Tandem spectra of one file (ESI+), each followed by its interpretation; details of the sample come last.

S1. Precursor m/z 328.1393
picco 328.137: 88.1 (precursor), picco 311.113: 50.6, picco 310.129: 45.7, picco 296.113: 100.0, picco 293.139: 35.0, picco 293.103: 40.5, picco 282.134: 20.6, picco 278.996: 43.4, picco 278.103: 33.0 (C14H16NO5+), picco 278.001: 23.3, picco 275.128: 20.4, picco 268.119: 70.4, picco 265.108: 32.6 (C14H17O5+), picco 254.103: 22.3 (C12H16NO5+), picco 250.108: 49.2 (C13H16NO4+), picco 247.133: 21.5, picco 247.097: 20.2 (C14H15O4+), picco 236.092: 32.6 (C12H14NO4+), picco 233.081: 20.8 (C13H13O4+), picco 226.108: 21.5 (C11H16NO4+), picco 222.113: 22.4 (C12H16NO3+), picco 219.102: 19.5 (C13H15O3+), picco 208.097: 88.0 (C11H14NO3+), picco 195.102: 24.2 (C11H15O3+), picco 190.086: 23.7 (C11H12NO2+), picco 148.076: 18.4 (C9H10NO+), picco 103.075: 26.4 (C5H11O2+), picco 59.049: 23.4 (C3H7O+)
ID: Ion C15H22NO7+, likely [M+H]+ of C15H21NO7; structure open. Eluted at 253 s.

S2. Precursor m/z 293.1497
picco 293.151: 100.0 (precursor), picco 276.124: 29.8, picco 275.140: 15.3, picco 275.092: 7.5, picco 261.088: 7.3, picco 248.129: 13.7 (C14H18NO3+), picco 247.145: 9.3, picco 247.097: 11.9 (C14H15O4+), picco 233.129: 7.3 (C13H17N2O2+), picco 233.117: 8.3 (C14H17O3+), picco 233.081: 10.9 (C13H13O4+), picco 233.056: 8.1, picco 219.102: 9.7 (C13H15O3+), picco 215.070: 7.3 (C13H11O3+), picco 205.086: 10.1 (C12H13O3+), picco 201.091: 8.9 (C13H13O2+), picco 191.070: 6.9 (C11H11O3+), picco 187.112: 10.2 (C13H15O+), picco 187.075: 13.9 (C12H11O2+), picco 178.123: 6.9 (C11H16NO+), picco 173.096: 11.9 (C12H13O+), picco 163.075: 7.8 (C10H11O2+), picco 161.096: 7.4 (C11H13O+), picco 159.117: 7.9 (C12H15+), picco 159.081: 11.4 (C11H11O+), picco 145.101: 9.1 (C11H13+), picco 145.065: 7.9 (C10H9O+), picco 131.085: 7.3 (C10H11+)
ID: Ion formula C15H21N2O4+; adduct and structure open. A better scan would help confirm this. Eluted at 251 s.

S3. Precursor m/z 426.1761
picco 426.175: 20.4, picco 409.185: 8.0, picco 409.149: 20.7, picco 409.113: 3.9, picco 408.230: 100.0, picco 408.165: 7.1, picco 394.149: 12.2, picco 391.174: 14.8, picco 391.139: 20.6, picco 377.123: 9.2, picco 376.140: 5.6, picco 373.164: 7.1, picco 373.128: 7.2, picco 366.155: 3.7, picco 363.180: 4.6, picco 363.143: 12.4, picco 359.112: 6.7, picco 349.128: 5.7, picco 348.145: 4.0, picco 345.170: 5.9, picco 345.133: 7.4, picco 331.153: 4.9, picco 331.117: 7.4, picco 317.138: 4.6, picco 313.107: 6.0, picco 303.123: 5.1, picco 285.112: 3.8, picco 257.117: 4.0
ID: Ion formula C20H28NO9+; adduct and structure open. This ion alone may not settle the call. Much of the strong signal is not assigned to this ion. Eluted at 324 s.

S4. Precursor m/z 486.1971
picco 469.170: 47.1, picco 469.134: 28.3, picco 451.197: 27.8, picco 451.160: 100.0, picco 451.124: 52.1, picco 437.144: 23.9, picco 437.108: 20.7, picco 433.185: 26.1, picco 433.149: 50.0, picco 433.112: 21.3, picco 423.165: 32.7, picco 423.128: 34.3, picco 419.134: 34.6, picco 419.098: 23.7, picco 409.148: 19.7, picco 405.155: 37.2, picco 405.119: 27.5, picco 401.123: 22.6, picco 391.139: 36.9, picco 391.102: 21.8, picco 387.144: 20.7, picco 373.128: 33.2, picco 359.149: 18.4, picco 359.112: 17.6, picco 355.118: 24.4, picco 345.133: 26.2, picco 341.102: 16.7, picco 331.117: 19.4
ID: Neutral losses: NH3 to 469.170, H2O + NH3 to 451.160. No confident formula. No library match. Eluted at 286 s.

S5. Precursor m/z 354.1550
picco 354.154: 82.7 (precursor), picco 337.165: 13.6, picco 337.128: 34.6 (C17H21O7+), picco 336.144: 47.3 (C17H22NO6+), picco 336.108: 21.0, picco 322.129: 51.1 (C16H20NO6+), picco 322.093: 18.3, picco 319.118: 27.7 (C17H19O6+), picco 308.150: 13.5, picco 304.118: 25.2 (C16H18NO5+), picco 294.134: 21.5, picco 291.123: 17.1 (C16H19O5+), picco 290.139: 13.1 (C16H20NO4+), picco 280.118: 18.7 (C14H18NO5+), picco 276.123: 19.9 (C15H18NO4+), picco 276.087: 17.9 (C14H14NO5+), picco 273.112: 12.7 (C16H17O4+), picco 262.107: 22.0 (C14H16NO4+), picco 250.130: 68.9, picco 248.092: 13.6 (C13H14NO4+), picco 222.135: 31.1, picco 208.119: 100.0, picco 180.102: 34.0 (C10H14NO2+), picco 147.065: 73.9 (C6H11O4+), picco 89.023: 21.9 (C3H5O3+), picco 87.044: 30.3 (C4H7O2+), picco 85.028: 14.9 (C4H5O2+), picco 75.044: 17.1 (C3H7O2+)
ID: Best ion formula, uncertain: C17H24NO7+. Eluted at 267 s.

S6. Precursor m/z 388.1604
picco 373.167: 62.5, picco 373.130: 100.0, picco 359.159: 46.9, picco 359.122: 68.2, picco 355.117: 53.0, picco 345.134: 89.8, picco 331.118: 55.0, picco 327.123: 79.2, picco 313.144: 37.4, picco 313.107: 66.9, picco 299.128: 62.5, picco 299.091: 43.5 (C17H15O5+), picco 285.112: 82.5, picco 281.117: 46.3, picco 271.096: 66.4 (C16H15O4+), picco 267.101: 55.4, picco 257.117: 59.6 (C16H17O3+), picco 253.086: 56.2 (C16H13O3+), picco 243.101: 50.7 (C15H15O3+), picco 241.085: 37.2 (C15H13O3+), picco 239.106: 50.4 (C16H15O2+), picco 227.107: 43.4 (C15H15O2+), picco 225.091: 61.1 (C15H13O2+), picco 215.106: 39.6 (C14H15O2+), picco 213.091: 45.3 (C14H13O2+), picco 211.112: 43.4 (C15H15O+), picco 159.080: 40.8 (C11H11O+), picco 95.049: 37.5 (C6H7O+)
ID: Ion formula C17H26NO9+; adduct and structure open. A better scan would help confirm this. Eluted at 262 s.

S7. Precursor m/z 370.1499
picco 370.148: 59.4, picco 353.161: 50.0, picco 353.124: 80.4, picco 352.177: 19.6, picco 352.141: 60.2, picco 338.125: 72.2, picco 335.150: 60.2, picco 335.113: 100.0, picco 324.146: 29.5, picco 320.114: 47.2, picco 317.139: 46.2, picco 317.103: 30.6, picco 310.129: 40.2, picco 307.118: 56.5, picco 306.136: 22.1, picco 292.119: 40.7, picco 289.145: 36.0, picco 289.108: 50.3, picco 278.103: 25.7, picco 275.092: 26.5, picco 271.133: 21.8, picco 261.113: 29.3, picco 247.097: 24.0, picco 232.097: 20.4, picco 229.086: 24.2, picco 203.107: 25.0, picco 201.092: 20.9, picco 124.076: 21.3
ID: Ion formula C17H24NO8+; adduct and structure open. Eluted at 251 s.

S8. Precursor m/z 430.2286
picco 430.225: 15.8 (precursor), picco 413.202: 6.7 (C17H33O11+), picco 413.144: 4.3, picco 395.169: 3.1, picco 395.134: 10.4, picco 395.099: 2.2, picco 381.118: 2.8, picco 377.159: 2.6, picco 377.123: 5.3, picco 367.139: 4.5, picco 363.108: 2.9, picco 355.196: 2.3, picco 349.128: 5.8, picco 335.112: 3.6, picco 317.102: 2.6, picco 289.107: 2.6, picco 249.133: 3.7, picco 235.118: 3.3, picco 191.091: 2.9, picco 161.081: 10.7 (C7H13O4+ (piece *CCOCCOCC(=O)OC)), picco 147.101: 2.6, picco 147.065: 5.7 (C6H11O4+), picco 133.086: 2.6, picco 117.054: 100.0 (C5H9O3+ (piece *CCOCC(=O)OC)), picco 103.075: 6.7 (C5H11O2+), picco 103.039: 45.0 (C4H7O3+), picco 89.059: 3.2, picco 87.044: 3.6
ID: [M+NH4]+ of C17H32O11, probably COC(=O)COCCOCCOCCOCCOCCOCCOCC(=O)O. Likely class: Carboxylic acids and derivatives. Eluted at 250 s.
Candidates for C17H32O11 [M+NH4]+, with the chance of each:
  72% COC(=O)COCCOCCOCCOCCOCCOCCOCC(=O)O
  28% something else

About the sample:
Mass spectrometer: Orbitrap Fusion Lumos
Material: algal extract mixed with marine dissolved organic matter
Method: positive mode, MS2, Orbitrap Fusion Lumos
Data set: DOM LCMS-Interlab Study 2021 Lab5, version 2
